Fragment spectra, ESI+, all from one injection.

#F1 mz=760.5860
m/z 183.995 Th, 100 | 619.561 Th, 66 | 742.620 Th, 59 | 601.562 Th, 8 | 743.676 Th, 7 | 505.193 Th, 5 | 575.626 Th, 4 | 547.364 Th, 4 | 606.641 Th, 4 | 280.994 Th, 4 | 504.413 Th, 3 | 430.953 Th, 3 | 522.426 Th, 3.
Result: Likely the lipid PE 37:1 (C42H82NO8P, [M+H]+). RT 38.5 min.

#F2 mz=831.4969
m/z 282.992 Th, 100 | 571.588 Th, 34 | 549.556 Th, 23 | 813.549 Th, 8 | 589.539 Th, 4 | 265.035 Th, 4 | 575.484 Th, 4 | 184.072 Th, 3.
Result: Likely formula C41H77O13P ([M+Na]+, ion C41H77NaO13P+). This scan alone may not settle the call. Estimated probability 0.92. RT 38.0 min.
Peaks: m/z 589.539 C35H73O6+

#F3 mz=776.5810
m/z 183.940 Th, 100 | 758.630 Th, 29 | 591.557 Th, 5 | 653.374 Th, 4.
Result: Best ion formula, uncertain: C42H83NO9P+. This scan alone may not settle the call. Estimated probability 0.76. RT 38.5 min.

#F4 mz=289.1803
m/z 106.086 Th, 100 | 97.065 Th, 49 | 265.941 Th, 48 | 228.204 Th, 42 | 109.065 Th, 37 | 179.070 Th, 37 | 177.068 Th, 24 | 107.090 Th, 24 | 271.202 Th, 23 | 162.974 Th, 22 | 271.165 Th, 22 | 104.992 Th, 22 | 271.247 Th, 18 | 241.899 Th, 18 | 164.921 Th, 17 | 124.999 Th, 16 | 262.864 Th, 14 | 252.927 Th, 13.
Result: Best ion formula, uncertain: C18H25O3+. The call may need more than this one scan. RT 38.6 min.

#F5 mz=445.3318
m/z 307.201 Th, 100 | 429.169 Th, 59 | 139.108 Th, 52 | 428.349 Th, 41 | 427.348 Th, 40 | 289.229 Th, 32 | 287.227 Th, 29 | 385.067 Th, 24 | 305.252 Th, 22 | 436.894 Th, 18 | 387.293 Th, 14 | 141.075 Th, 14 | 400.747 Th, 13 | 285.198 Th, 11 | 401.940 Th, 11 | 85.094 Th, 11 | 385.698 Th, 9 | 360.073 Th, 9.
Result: Best ion formula, uncertain: C28H45O4+. This scan alone may not settle the call. Much of the strong signal is not assigned to this ion. RT 38.6 min.

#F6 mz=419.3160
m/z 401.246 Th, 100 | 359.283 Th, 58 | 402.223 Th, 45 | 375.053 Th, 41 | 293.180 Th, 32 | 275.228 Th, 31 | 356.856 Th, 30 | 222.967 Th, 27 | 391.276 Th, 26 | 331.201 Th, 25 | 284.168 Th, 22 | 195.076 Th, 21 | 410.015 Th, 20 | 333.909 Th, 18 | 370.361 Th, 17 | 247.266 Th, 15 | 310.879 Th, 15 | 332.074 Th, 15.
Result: Best ion formula, uncertain: C26H43O4+. This scan alone may not settle the call. RT 38.3 min.

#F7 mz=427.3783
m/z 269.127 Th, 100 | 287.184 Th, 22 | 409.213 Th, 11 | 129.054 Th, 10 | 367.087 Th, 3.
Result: Composition C26H51O4+; not identified further. This scan alone may not settle the call. Much of the strong signal is not assigned to this ion. RT 37.6 min.

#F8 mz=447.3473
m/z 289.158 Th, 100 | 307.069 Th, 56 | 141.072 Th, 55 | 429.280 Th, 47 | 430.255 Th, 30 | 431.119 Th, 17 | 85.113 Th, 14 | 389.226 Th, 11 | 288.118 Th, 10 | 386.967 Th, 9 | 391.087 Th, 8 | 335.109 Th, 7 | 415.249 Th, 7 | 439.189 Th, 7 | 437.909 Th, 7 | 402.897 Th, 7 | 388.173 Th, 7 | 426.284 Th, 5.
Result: Best ion formula, uncertain: C28H47O4+. This scan alone may not settle the call. Much of the strong signal is not assigned to this ion. RT 38.7 min.

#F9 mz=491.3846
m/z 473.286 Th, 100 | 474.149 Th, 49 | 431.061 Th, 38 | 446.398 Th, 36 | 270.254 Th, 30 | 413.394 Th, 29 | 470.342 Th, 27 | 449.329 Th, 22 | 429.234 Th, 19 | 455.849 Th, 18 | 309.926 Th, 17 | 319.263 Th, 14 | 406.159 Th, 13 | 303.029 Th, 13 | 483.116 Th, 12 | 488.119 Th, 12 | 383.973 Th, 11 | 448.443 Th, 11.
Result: Best ion formula, uncertain: C29H51N2O4+. This scan alone may not settle the call. Much of the strong signal is not assigned to this ion. RT 38.8 min.

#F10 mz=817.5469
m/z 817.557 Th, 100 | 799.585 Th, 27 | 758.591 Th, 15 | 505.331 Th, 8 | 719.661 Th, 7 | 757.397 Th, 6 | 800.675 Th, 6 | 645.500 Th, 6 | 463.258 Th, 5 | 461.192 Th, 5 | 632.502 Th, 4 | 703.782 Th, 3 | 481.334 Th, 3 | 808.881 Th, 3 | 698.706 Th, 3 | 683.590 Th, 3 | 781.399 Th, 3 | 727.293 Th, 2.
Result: Best ion formula, uncertain: C48H73N4O7+. Another ion of the same compound would help confirm this. RT 38.0 min.

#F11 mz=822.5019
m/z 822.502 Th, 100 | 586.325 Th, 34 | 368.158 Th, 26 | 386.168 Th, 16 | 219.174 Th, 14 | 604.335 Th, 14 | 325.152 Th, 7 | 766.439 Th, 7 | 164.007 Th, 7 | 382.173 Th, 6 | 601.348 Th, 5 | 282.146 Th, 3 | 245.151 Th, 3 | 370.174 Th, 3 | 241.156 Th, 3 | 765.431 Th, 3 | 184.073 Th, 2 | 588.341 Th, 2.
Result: Likely formula C48H69N3O7 ([M+Na]+, ion C48H69N3NaO7+). Estimated probability 0.89. RT 38.1 min.
Chance of each structure for C48H69N3O7 [M+Na]+: CC(C)(C)c1cc(Cn2c(=O)n(Cc3cc(C(C)(C)C)c(O)c(C(C)(C)C)c3)c(=O)n(Cc3cc(C(C)(C)C)c(O)c(C(C)(C)CO)c3)c2=O)cc(C(C)(C)C)c1O (in silico), p=0.07; CC(C)(C)c1cc(Cn2c(=O)n(Cc3cc(C(C)(C)C)c(O)c(C(C)(C)C)c3)c(=O)n(C(O)c3cc(C(C)(C)C)c(O)c(C(C)(C)C)c3)c2=O)cc(C(C)(C)C)c1O (in silico), p=0.04; CC(C)(C)c1cc(Cn2c(=O)n(Cc3cc(C(C)(C)C)c(O)c(C(C)(C)C)c3)c(=O)n(Cc3cc(C(C)(C)C)c(O)c(C(C)(C)C)c3O)c2=O)cc(C(C)(C)C)c1O (in silico), p=0.04; something else, p=0.85
Peaks: m/z 164.007 C4H3N3NaO3+; m/z 184.073 C10H11NNaO+; m/z 219.174 C15H23O+; m/z 241.156 C15H22NaO+; m/z 245.151 C14H22NaO2+; m/z 282.146 C16H21NNaO2+; m/z 325.152 C17H22N2NaO3+; m/z 368.158 C18H23N3NaO4+; m/z 370.174 C18H25N3NaO4+; m/z 382.173 C19H25N3NaO4+; m/z 386.168 C18H25N3NaO5+; m/z 601.348 C36H50NaO6+; m/z 766.439 C44H61N3NaO7+ (loss of C4H8); m/z 822.502 C48H69N3NaO7+ (precursor)

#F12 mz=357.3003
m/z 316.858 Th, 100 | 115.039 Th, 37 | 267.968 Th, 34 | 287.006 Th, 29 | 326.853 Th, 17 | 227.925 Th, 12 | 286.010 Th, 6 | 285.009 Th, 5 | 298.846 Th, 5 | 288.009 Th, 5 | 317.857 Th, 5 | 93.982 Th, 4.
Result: Best ion formula, uncertain: C21H41O4+. Much of the strong signal is not assigned to this ion. RT 38.7 min.

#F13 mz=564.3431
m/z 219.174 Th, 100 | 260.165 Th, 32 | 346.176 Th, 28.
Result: Tentative formulas, best first: C33H46N3O5+ 0.43. RT 38.3 min.

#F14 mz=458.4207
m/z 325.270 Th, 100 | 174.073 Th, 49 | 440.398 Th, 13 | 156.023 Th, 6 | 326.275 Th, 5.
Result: Composition C27H56NO4+; not identified further. This scan alone may not settle the call. RT 38.3 min.

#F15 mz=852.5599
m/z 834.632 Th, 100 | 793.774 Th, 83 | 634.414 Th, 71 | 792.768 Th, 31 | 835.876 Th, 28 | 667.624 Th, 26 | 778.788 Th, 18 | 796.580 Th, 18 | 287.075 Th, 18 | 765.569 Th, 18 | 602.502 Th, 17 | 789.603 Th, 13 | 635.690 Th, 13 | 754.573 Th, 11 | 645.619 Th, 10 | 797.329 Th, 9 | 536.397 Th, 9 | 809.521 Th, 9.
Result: Best ion formula, uncertain: C43H83NO13P+. RT 38.9 min.

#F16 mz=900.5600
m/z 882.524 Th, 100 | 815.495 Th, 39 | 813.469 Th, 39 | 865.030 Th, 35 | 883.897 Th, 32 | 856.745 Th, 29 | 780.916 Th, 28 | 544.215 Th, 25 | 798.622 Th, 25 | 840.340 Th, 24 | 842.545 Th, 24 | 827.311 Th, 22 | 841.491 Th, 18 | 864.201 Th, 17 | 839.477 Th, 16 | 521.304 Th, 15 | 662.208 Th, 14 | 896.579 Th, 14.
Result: Best ion formula, uncertain: C47H83NO13P+. Another ion of the same compound would help confirm this. RT 38.2 min.

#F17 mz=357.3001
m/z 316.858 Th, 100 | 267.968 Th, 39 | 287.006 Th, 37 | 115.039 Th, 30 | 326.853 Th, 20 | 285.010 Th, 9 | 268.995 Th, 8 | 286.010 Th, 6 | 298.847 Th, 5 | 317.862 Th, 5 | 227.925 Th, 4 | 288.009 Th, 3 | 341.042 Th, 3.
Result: Best ion formula, uncertain: C21H41O4+. RT 37.6 min.

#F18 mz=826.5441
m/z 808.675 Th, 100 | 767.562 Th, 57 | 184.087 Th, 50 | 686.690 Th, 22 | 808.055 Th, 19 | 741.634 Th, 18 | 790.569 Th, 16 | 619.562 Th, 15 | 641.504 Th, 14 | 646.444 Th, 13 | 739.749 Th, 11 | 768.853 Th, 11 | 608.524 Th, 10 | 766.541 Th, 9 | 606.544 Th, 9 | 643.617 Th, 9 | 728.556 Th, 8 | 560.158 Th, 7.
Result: Best ion formula, uncertain: C41H81NO13P+. Another ion of the same compound would help confirm this. Much of the strong signal is not assigned to this ion. RT 37.9 min.

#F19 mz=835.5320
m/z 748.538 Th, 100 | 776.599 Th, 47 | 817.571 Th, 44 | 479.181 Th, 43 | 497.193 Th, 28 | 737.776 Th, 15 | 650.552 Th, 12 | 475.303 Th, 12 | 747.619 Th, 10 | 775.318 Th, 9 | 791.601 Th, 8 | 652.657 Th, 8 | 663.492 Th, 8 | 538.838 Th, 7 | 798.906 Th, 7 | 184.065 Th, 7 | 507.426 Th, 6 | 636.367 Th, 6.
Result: Best ion formula, uncertain: C43H80O13P+. Another ion of the same compound would help confirm this. RT 39.0 min.

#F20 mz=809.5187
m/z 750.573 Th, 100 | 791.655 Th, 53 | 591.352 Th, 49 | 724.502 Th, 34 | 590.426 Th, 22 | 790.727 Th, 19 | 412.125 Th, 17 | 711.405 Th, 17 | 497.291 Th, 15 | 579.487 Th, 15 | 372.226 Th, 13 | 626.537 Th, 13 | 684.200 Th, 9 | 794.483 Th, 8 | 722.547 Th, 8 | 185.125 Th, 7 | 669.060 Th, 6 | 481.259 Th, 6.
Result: Composition C41H78O13P+; not identified further. Another ion of the same compound would help confirm this. RT 38.1 min.

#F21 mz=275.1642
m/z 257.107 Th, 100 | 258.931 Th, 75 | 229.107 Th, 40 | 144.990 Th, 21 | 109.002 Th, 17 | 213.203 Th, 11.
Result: Best ion formula, uncertain: C17H23O3+. Another ion of the same compound would help confirm this. RT 37.9 min.

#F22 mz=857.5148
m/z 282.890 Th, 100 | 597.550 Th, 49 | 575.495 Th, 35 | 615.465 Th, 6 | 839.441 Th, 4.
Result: Composition C43H79NaO13P+; not identified further. This scan alone may not settle the call. Much of the strong signal is not assigned to this ion. RT 39.0 min.

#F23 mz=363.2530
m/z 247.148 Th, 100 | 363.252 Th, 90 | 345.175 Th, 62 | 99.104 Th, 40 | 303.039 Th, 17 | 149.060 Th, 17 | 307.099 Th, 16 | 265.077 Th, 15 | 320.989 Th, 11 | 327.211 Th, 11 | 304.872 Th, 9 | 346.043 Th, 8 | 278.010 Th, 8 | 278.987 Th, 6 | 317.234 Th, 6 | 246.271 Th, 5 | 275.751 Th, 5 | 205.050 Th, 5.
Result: Best ion formula, uncertain: C22H35O4+. RT 38.0 min.

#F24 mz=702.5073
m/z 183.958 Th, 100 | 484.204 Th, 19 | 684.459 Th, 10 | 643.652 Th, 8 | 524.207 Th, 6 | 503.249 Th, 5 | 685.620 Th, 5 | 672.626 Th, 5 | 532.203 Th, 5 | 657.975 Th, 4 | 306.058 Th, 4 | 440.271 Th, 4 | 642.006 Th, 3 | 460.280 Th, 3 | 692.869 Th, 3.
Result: Best ion formula, uncertain: C38H73NO8P+. This scan alone may not settle the call. Much of the strong signal is not assigned to this ion. RT 38.6 min.

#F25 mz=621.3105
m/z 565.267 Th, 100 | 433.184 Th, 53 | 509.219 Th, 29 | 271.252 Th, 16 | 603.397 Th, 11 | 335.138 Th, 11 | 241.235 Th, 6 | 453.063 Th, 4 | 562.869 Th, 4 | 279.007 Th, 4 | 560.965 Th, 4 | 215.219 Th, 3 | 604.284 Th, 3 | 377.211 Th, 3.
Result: Composition C33H51O7P2+; not identified further. This scan alone may not settle the call. RT 37.7 min.

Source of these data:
Organism or sample type: Homo sapiens
Acquired on: LTQ Orbitrap Velos
Extract: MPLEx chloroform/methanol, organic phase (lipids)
Time: 7 h
Strain: Calu-3
Treatment: pandemic H1N1 influenza virus (Cal04)
Method: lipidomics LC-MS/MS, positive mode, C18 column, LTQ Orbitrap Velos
Material: cultured lung cells, lipid extract
Project: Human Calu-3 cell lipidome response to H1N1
Keywords: omics, lipidomics, H7N9
